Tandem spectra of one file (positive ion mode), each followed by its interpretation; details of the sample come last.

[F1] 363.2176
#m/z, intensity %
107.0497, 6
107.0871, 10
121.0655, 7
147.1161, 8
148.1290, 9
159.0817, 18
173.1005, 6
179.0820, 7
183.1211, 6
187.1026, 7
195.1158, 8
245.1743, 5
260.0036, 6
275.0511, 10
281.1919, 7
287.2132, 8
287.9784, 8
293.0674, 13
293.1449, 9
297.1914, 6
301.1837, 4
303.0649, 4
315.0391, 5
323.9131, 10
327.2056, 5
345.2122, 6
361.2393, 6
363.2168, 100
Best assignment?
Tentative composition C21H31O5+. Observed at 188 s.

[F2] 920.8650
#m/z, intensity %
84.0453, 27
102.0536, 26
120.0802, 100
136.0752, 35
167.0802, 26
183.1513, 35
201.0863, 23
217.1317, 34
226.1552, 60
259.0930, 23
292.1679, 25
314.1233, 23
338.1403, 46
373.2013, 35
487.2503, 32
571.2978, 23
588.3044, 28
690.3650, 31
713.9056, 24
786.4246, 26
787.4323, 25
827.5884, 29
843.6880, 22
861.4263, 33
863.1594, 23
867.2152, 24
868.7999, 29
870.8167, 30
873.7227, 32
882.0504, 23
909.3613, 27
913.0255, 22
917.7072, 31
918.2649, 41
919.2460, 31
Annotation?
Tentative composition C58H114NO6+. Much of the strong signal is not assigned to this ion. Observed at 194 s.

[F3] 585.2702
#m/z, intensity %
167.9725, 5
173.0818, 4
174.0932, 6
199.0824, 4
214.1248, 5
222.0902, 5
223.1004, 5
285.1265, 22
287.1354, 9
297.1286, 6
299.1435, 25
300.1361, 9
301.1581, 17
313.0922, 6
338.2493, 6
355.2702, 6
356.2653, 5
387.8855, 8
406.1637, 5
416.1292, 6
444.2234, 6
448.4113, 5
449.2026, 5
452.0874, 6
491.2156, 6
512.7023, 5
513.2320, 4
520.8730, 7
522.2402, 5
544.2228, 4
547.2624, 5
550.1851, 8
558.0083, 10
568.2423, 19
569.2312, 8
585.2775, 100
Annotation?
Tentative composition C33H37N4O6+. A better scan would help confirm this. Observed at 204 s.
Possible structures for C33H36N4O6 [M+H]+ (probability): C=CC1=C(C)C(=O)NC1=Cc1[nH]c(Cc2[nH]c(C=C3NC(=O)C(C)=C3C=C)c(C)c2CCC(=O)O)c(CCC(=O)O)c1C (0.08); C=Cc1c(O)[nH]c(=Cc2[nH]c(Cc3[nH]c(C=c4[nH]c(O)c(C=C)c4=C)c(C)c3CCC(=O)O)c(CCC(=O)O)c2C)c1=C (0.04); C=C=c1c(C)c(O)[nH]c1=Cc1[nH]c(Cc2[nH]c(C=c3[nH]c(O)c(C)c3=C=C)c(C)c2CCC(=O)O)c(CCC(=O)O)c1C (0.03); other (0.85)

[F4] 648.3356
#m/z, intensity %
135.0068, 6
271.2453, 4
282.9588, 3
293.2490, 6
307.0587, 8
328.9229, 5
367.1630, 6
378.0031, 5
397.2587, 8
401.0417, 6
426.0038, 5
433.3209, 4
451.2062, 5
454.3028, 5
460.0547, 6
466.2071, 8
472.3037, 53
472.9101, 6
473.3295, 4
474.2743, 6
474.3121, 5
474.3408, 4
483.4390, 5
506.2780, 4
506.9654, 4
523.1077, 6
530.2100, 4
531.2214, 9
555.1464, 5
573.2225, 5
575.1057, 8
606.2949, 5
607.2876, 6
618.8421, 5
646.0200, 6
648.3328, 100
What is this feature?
Tentative composition C32H51NNaO11+. A better scan would help confirm this. Observed at 207 s.

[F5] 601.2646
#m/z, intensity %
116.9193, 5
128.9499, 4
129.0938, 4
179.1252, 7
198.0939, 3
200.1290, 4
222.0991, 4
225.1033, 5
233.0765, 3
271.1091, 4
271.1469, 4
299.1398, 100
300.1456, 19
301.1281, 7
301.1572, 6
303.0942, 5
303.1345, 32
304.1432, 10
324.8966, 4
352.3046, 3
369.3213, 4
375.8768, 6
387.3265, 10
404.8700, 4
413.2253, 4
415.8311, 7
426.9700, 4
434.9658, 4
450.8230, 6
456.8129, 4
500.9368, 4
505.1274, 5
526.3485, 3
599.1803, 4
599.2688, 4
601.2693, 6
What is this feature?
Tentative composition C33H37N4O7+. A better scan would help confirm this. Observed at 217 s.

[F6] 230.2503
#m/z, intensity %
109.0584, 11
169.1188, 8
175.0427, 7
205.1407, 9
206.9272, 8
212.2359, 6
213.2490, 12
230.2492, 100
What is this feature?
Tentative composition C14H32NO+. A better scan would help confirm this. Observed at 222 s.

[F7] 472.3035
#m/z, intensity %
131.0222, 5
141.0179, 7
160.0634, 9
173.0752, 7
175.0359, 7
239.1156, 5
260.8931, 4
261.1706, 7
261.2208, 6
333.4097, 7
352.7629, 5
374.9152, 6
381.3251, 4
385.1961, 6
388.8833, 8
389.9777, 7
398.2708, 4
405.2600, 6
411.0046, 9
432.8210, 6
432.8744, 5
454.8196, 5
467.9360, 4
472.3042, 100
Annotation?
Ion formula C26H43NNaO5+; adduct and structure open. This ion alone may not settle the call. Observed at 223 s.

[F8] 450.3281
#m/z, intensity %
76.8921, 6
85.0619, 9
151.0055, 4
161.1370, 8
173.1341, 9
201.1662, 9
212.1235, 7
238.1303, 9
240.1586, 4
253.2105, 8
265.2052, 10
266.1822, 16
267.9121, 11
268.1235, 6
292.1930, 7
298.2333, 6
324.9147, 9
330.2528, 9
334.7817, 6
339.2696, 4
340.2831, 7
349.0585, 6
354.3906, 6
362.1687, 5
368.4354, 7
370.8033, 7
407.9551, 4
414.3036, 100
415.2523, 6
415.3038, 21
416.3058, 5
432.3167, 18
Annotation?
Neutral losses: H2O to 432.3167, 2 H2O to 414.3036. Observed at 225 s.

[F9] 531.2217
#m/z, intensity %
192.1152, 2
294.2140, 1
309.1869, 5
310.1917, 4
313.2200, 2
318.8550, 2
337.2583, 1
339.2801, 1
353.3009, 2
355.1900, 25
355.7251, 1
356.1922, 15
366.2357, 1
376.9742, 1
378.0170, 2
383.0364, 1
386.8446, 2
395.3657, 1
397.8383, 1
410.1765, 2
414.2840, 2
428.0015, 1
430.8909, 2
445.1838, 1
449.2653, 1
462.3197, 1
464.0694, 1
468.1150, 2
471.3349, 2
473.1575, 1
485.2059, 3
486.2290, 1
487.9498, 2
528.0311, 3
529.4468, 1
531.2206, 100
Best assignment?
Tentative composition C26H36NaO10+. A better scan would help confirm this. Observed at 229 s.

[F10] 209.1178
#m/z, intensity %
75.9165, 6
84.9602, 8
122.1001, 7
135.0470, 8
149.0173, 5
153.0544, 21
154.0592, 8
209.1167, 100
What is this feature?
C12H17O3+; most likely C12H16O3 as [M+H]+. No structure assigned. Observed at 230 s.

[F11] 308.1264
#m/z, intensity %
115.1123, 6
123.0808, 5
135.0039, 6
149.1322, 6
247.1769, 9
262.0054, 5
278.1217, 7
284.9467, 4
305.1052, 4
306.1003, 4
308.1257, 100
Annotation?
Ion formula C17H19NNaO3+; adduct and structure open. This ion alone may not settle the call. Observed at 235 s.

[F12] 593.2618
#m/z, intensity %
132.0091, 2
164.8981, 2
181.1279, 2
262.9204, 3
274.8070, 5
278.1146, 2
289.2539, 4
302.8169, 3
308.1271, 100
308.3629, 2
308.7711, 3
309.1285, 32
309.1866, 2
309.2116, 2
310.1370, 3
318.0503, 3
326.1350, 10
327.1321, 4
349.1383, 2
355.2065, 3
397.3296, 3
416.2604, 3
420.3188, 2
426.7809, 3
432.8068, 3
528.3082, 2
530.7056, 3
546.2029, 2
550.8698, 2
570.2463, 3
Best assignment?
Ion formula C34H38N2NaO6+; adduct and structure open. A better scan would help confirm this. Observed at 236 s.

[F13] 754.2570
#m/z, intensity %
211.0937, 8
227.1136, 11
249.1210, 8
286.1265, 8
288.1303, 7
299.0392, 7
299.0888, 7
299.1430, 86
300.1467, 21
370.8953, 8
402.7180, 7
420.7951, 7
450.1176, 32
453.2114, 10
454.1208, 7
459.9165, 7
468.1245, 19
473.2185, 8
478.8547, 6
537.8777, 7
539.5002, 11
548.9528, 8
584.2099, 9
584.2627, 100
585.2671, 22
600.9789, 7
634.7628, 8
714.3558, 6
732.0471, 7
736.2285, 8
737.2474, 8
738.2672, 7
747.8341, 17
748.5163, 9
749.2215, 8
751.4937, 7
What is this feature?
Candidate ion formulas, none certain: C34H44NO18+ (score 0.24, explains 73%). Observed at 237 s.

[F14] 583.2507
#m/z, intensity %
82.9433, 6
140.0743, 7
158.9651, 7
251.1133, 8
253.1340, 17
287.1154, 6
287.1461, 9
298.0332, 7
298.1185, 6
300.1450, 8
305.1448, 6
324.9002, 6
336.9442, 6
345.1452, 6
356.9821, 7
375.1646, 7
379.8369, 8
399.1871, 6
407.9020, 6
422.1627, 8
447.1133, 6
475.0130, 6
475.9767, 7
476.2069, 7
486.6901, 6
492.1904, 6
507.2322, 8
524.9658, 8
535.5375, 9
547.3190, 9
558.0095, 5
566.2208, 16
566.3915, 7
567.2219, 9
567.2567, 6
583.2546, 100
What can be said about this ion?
Tentative composition C33H35N4O6+. A better scan would help confirm this. Observed at 239 s.

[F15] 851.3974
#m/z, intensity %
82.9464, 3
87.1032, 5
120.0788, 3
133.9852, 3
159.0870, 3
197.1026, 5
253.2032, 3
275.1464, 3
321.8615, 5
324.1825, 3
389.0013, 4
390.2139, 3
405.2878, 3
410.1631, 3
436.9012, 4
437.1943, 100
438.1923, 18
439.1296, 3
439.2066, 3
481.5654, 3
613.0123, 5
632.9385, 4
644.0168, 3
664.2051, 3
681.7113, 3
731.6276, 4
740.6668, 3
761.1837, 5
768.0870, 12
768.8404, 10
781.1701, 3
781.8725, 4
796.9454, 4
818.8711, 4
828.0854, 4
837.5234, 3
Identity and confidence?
Tentative composition C48H60NaO12+. A better scan would help confirm this. Observed at 243 s.

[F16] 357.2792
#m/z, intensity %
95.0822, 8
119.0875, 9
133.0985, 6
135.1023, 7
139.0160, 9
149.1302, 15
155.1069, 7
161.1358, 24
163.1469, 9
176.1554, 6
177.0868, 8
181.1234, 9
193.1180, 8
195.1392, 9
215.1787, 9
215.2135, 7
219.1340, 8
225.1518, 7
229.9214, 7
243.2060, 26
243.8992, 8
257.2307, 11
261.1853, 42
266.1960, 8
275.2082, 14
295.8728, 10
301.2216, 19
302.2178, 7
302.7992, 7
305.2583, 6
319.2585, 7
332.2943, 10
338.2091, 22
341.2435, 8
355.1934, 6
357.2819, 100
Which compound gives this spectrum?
Ion formula C24H37O2+; adduct and structure open. A better scan would help confirm this. Observed at 248 s.

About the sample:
Organism: Homo sapiens
MS platform: maXis
Study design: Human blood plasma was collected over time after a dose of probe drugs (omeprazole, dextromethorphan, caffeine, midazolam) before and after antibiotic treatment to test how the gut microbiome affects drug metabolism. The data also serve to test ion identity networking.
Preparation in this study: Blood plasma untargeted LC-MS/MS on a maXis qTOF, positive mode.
Clinical group: before antibiotics
Treatment: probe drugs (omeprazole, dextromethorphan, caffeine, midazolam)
Material: blood plasma
Time: 060 min after dosing
Method: LC-MS/MS positive mode maXis
Title: INN - Drug Metabolism Blood
Accession: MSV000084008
